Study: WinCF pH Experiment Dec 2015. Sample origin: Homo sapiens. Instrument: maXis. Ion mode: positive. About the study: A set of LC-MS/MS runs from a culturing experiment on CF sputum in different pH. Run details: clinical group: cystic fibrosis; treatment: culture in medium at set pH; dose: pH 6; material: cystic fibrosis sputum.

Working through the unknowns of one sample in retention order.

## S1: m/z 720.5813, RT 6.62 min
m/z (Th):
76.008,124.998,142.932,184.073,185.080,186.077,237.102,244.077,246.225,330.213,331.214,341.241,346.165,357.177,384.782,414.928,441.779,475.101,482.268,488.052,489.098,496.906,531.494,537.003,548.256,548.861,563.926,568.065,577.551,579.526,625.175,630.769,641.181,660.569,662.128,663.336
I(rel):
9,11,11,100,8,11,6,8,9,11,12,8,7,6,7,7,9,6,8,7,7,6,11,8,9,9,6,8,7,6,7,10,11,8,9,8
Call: C40H83NO7P+; most likely C40H82NO7P as [M+H]+. No structure assigned. This scan alone may not settle the call.
Fragment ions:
- 660.569: C38H79NO5P+ (C2H4O2 lost)
- 577.551: C38H73O3+
- 341.241: C16H38O5P+
- 185.080: C9H13O4+

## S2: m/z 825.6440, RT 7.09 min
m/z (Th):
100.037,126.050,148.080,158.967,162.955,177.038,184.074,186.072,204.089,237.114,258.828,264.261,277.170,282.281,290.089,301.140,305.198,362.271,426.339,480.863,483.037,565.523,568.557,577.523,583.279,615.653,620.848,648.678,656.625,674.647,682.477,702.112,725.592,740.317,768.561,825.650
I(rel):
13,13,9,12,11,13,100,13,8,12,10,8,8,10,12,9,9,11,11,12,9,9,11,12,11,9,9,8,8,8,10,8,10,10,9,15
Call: Best ion formula, uncertain: C47H90N2O7P+.
Fragment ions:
- 825.650: precursor
- 725.592: C42H82N2O5P+
- 682.477: C38H69NO7P+
- 615.653: C42H83N2+
- 158.967: CH4O7P+

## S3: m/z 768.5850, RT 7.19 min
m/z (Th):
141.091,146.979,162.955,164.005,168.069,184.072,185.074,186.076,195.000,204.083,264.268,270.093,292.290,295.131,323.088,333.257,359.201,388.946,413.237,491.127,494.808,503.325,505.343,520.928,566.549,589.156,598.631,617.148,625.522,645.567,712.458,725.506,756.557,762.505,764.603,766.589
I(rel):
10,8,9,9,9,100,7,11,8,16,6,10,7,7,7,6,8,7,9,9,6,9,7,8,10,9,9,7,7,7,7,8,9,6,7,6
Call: Best ion formula, uncertain: C44H83NO7P+.
Fragment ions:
- 566.549: C36H72NO3+
- 359.201: C25H27O2+
- 333.257: C25H33+
- 264.268: C18H34N+
- 141.091: C8H13O2+

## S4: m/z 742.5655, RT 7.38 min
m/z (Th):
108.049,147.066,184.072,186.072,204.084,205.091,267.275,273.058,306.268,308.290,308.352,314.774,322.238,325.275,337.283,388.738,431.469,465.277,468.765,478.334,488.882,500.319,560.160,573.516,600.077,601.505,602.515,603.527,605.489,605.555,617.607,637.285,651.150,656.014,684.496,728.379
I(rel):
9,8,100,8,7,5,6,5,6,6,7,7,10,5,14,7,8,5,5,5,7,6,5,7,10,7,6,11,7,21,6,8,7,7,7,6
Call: A weak lead: PC O-34:3, C42H80NO7P, [M+H]+.
Fragment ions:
- 684.496: C38H71NO7P+ (C4H10 lost)
- 602.515: C38H68NO4+
- 337.283: C18H42O3P+
- 322.238: C19H32NO3+
- 147.066: C6H11O4+

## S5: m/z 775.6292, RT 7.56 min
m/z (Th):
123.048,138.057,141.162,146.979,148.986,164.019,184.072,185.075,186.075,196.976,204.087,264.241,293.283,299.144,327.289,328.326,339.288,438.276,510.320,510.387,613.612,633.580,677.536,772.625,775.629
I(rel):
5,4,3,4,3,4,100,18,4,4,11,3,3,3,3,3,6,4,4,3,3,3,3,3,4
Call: C43H88N2O7P+; most likely C43H87N2O7P as [M+H]+. No structure assigned.
Fragment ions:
- 775.629: precursor
- 339.288: C21H39O3+

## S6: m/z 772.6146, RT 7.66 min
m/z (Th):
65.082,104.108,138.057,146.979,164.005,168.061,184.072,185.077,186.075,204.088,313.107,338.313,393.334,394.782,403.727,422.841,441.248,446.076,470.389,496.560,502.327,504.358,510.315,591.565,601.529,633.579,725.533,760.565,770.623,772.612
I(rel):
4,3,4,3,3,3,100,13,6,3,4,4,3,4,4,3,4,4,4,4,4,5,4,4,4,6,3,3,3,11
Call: C44H87NO7P+; most likely C44H86NO7P as [M+H]+. No structure assigned. Likely class: Glycerophospholipids.
Fragment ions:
- 772.612: precursor
- 633.579: C41H77O4+

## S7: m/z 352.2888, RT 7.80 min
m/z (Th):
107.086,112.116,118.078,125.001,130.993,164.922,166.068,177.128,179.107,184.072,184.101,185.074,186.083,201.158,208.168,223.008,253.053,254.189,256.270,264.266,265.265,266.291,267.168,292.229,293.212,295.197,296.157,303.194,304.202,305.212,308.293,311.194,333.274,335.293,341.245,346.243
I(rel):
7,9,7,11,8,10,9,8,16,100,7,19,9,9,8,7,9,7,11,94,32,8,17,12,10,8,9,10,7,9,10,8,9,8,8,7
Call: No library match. Formula: undetermined. Small ions: 107.086 C8H11+.

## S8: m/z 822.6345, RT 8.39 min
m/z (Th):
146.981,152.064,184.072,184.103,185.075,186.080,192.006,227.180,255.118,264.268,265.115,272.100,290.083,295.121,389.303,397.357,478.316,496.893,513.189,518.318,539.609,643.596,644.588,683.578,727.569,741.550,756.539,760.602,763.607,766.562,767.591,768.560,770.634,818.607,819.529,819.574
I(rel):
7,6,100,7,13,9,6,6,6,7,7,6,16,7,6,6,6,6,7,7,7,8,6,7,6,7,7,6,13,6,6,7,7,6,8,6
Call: Probably PC O-40:5, C48H88NO7P, as [M+H]+.
Fragment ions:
- 767.591: C45H84O7P+ (C3H5N lost)
- 741.550: C46H78O5P+ (C2H11NO2 lost)
- 389.303: C25H41O3+
- 264.268: C18H34N+
- 192.006: C5H7NO5P+

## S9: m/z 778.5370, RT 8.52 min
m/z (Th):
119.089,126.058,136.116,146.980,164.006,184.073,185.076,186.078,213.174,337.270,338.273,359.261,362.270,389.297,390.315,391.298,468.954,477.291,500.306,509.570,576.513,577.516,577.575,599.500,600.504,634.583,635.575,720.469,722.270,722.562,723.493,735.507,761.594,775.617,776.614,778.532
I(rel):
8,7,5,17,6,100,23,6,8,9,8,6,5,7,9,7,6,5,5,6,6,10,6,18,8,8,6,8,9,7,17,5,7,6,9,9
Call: Probably PC 36:6, C44H76NO8P, as [M+H]+.
Fragment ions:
- 778.532: precursor
- 723.493: C41H72O8P+ (C3H5N lost)
- 599.500: C39H67O4+
- 577.516: C37H69O4+
- 390.315: C28H40N+

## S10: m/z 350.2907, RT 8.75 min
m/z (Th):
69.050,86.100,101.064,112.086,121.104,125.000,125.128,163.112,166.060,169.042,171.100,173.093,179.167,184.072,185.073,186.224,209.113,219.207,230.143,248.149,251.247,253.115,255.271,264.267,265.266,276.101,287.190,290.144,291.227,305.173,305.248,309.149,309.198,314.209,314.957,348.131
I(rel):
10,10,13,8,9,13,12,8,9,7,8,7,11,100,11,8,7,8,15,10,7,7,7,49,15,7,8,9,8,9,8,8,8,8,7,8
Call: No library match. Formula: undetermined. Small ions: 112.086 C5H10N3+.

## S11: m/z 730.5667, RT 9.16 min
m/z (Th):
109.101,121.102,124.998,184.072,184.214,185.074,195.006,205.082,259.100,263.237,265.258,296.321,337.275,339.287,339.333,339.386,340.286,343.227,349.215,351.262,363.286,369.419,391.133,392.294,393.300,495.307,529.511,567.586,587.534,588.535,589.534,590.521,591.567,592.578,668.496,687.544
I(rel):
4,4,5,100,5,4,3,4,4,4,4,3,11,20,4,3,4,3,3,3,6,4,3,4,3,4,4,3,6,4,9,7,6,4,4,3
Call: Best ion formula, uncertain: C41H81NO7P+.
Fragment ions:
- 668.496: C38H71NO6P+ (C3H10O lost)
- 591.567: C39H75O3+
- 590.521: C34H73NO4P+
- 588.535: C38H70NO3+
- 587.534: C39H71O3+
- 363.286: C23H39O3+
- 339.287: C21H39O3+
- 121.102: C9H13+

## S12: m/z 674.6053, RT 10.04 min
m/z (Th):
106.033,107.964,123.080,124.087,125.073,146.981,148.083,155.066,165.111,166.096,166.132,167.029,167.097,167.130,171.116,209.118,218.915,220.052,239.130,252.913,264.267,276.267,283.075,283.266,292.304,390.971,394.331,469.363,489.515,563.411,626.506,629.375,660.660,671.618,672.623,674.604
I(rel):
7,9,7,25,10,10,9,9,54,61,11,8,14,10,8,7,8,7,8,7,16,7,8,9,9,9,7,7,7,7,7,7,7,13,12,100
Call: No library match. Formula: undetermined. Small ions: 171.116 C13H15+, 123.080 C8H11O+.

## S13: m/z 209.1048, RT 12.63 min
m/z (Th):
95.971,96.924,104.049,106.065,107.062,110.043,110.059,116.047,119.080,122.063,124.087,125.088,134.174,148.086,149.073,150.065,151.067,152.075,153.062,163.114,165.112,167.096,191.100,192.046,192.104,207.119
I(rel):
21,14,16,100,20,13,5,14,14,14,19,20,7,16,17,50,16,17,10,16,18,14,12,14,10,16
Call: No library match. Formula: undetermined. Mass differences fit C2H2O to 167.096. Small ions: 106.065 C7H8N+, 104.049 C7H6N+.

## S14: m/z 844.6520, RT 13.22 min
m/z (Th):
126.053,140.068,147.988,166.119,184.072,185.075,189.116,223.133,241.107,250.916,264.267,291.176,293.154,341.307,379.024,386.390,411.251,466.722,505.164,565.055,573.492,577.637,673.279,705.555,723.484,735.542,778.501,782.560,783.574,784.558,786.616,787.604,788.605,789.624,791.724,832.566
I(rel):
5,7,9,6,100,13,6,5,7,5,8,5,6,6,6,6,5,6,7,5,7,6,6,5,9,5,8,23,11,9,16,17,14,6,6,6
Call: Best ion formula, uncertain: C51H91NO6P+.
Fragment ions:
- 786.616: C48H85NO5P+ (C3H6O lost)
- 705.555: C43H78O5P+
- 293.154: C20H21O2+
- 264.267: C18H34N+
- 223.133: C13H19O3+
- 126.053: C6H8NO2+
